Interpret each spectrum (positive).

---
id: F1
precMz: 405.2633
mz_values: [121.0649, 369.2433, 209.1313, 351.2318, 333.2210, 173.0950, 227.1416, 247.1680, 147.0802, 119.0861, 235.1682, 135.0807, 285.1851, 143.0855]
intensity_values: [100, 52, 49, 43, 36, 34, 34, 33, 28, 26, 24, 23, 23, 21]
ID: Ion C24H37O5+, likely [M+H]+ of C24H36O5; structure open. Likely class: Steroids and steroid derivatives. A better scan would help confirm this. Estimated probability 0.92. Elutes at 301 s.
Possible structures for C24H36O5 [M+H]+ (probability): 0.04 CC(CCC(=O)O)C1CCC2C3CCC4=CC(=O)CC(O)C4(C)C3CC(O)C12C; 0.04 6beta,12alpha-Dihydroxy-3-oxochol-4-en-24-oic Acid, CC(CCC(=O)O)C1CCC2C3CC(O)C4=CC(=O)CCC4(C)C3CC(O)C12C; 0.03 CC(CCC(=O)O)C1CCC2C3C(O)CC4CC(=O)C=CC4(C)C3CC(O)C12C (in silico); 0.89 none of these
Peak formulas, by exact mass: m/z 369.2433 C24H33O3+ (2 H2O lost); m/z 351.2318 C24H31O2+ (3 H2O lost); m/z 333.2210 C24H29O+ (H8O4 lost); m/z 285.1851 C19H25O2+; m/z 247.1680 C16H23O2+; m/z 235.1682 C15H23O2+; m/z 227.1416 C16H19O+; m/z 209.1313 C16H17+; m/z 173.0950 C12H13O+; m/z 147.0802 C10H11O+; m/z 143.0855 C11H11+; m/z 135.0807 C9H11O+; m/z 121.0649 C8H9O+; m/z 119.0861 C9H11+

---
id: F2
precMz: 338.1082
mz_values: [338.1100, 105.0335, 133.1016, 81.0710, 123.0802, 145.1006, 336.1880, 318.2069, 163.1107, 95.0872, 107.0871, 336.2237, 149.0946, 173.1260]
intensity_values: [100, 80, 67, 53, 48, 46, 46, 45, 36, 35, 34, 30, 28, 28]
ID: Tentatively Diethylene glycol dibenzoate, O=C(OCCOCCOC(=O)c1ccccc1)c1ccccc1 (C18H18O5, [M+Na]+). What was isolated is the M+1 isotope of that ion. Estimated probability 0.53. Elutes at 297 s.

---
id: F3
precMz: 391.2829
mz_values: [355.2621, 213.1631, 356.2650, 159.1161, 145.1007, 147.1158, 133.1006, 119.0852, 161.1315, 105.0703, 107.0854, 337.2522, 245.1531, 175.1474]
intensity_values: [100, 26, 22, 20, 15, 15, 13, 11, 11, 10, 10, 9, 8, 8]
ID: Tentative composition C24H39O4+. Likely class: Steroids and steroid derivatives. A better scan would help confirm this. Estimated probability 0.89. Elutes at 315 s.
Possible structures (probability): 0.13 CC(CCC(=O)O)C1CCC2C3CC(=O)C4CC(O)CCC4(C)C3CCC12C as [M+H]+; 0.05 3beta,7beta-Dihydroxychol-5-en-24-oic Acid, CC(CCC(=O)O)C1CCC2C3C(O)C=C4CC(O)CCC4(C)C3CCC12C as [M+H]+; 0.03 Muricholic acid, CC(CCC(=O)O)C1CCC2C3C(O)C(O)C4CC(O)CCC4(C)C3CCC12C as [M+H-H2O]+; 0.03 12alpha-hydroxy-3-oxo-5beta-cholan-24-oate, CC(CCC(=O)O)C1CCC2C3CCC4CC(=O)CCC4(C)C3CC(O)C12C as [M+H]+; 0.76 none of these
Peak formulas, by exact mass: m/z 355.2621 C24H35O2+ (2 H2O lost); m/z 337.2522 C24H33O+ (3 H2O lost); m/z 245.1531 C16H21O2+; m/z 213.1631 C16H21+; m/z 175.1474 C13H19+; m/z 161.1315 C12H17+; m/z 159.1161 C12H15+; m/z 147.1158 C11H15+; m/z 145.1007 C11H13+; m/z 133.1006 C10H13+; m/z 119.0852 C9H11+; m/z 107.0854 C8H11+; m/z 105.0703 C8H9+

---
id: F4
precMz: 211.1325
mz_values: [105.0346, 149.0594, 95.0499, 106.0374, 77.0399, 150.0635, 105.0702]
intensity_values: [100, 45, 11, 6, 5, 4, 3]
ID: Ion C12H19O3+, likely [M+H]+ of C12H18O3; structure open. A better scan would help confirm this. Estimated probability 0.76. Elutes at 299 s.
Peak formulas, by exact mass: m/z 149.0594 C9H9O2+ (C3H10O lost); m/z 105.0346 C7H5O+; m/z 95.0499 C6H7O+; m/z 77.0399 C6H5+

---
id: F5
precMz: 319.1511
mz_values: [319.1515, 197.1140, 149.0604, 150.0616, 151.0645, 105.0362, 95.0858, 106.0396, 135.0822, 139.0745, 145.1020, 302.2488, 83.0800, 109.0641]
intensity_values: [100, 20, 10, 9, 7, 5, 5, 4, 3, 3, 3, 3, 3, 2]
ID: Tentative composition C16H24NaO5+. A better scan would help confirm this. Estimated probability 0.61. Elutes at 305 s.
Possible structures for C16H24O5 [M+Na]+ (probability): 0.07 2-[2-(2-propoxyethoxy)ethoxy]ethyl benzoate, CCCOCCOCCOCCOC(=O)c1ccccc1 (in silico); 0.07 2-[2-(2-propan-2-yloxyethoxy)ethoxy]ethyl benzoate, CC(C)OCCOCCOCCOC(=O)c1ccccc1; 0.86 none of these
Peak formulas, by exact mass: m/z 319.1515 C16H24NaO5+ (precursor); m/z 197.1140 C9H18NaO3+; m/z 149.0604 C9H9O2+; m/z 145.1020 C11H13+; m/z 135.0822 C9H11O+; m/z 95.0858 C7H11+

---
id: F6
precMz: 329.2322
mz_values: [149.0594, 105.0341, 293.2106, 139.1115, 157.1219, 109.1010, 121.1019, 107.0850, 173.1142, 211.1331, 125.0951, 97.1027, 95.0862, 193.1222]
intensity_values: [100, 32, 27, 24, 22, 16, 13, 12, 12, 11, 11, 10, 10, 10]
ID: Tentatively the lipid FA 18:2;O3 (C18H32O5, [M+H]+). Estimated probability 0.58. Elutes at 302 s.
Peak formulas, by exact mass: m/z 293.2106 C18H29O3+ (2 H2O lost); m/z 211.1331 C12H19O3+; m/z 157.1219 C9H17O2+; m/z 149.0594 C9H9O2+; m/z 139.1115 C9H15O+; m/z 125.0951 C8H13O+; m/z 121.1019 C9H13+; m/z 109.1010 C8H13+; m/z 107.0850 C8H11+; m/z 105.0341 C7H5O+; m/z 97.1027 C7H13+; m/z 95.0862 C7H11+

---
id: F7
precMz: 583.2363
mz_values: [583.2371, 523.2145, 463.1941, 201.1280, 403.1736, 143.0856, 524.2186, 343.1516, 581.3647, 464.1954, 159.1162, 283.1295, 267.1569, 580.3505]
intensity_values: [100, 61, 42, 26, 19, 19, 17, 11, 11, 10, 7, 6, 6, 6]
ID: Tentative composition C26H40NaO13+. Estimated probability 0.58. Elutes at 304 s.
Peak formulas, by exact mass: m/z 583.2371 C26H40NaO13+ (precursor); m/z 523.2145 C24H36NaO11+ (C2H4O2 lost); m/z 403.1736 C20H28NaO7+; m/z 343.1516 C18H24NaO5+; m/z 283.1295 C16H20NaO3+; m/z 201.1280 C14H17O+; m/z 143.0856 C11H11+

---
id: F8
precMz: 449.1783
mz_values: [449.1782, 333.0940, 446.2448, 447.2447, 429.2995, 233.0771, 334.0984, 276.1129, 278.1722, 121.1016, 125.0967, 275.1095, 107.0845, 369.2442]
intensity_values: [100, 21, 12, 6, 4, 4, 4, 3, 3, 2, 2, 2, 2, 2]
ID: Tentative composition C21H30NaO9+. Estimated probability 0.56. Elutes at 303 s.
Peak formulas, by exact mass: m/z 449.1782 C21H30NaO9+ (precursor); m/z 333.0940 C15H18NaO7+; m/z 233.0771 C11H14NaO4+; m/z 125.0967 C8H13O+; m/z 121.1016 C9H13+

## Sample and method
Sample origin: Homo sapiens
Mass spectrometer: maXis
Study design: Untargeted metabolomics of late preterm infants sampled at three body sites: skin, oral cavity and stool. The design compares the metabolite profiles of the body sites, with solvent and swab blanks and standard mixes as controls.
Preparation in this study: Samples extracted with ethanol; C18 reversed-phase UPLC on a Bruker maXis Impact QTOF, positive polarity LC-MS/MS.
Clinical group: healthy late preterm infant
Material: feces
Method: C18 RP-UPLC maXis Impact positive mode
Tags: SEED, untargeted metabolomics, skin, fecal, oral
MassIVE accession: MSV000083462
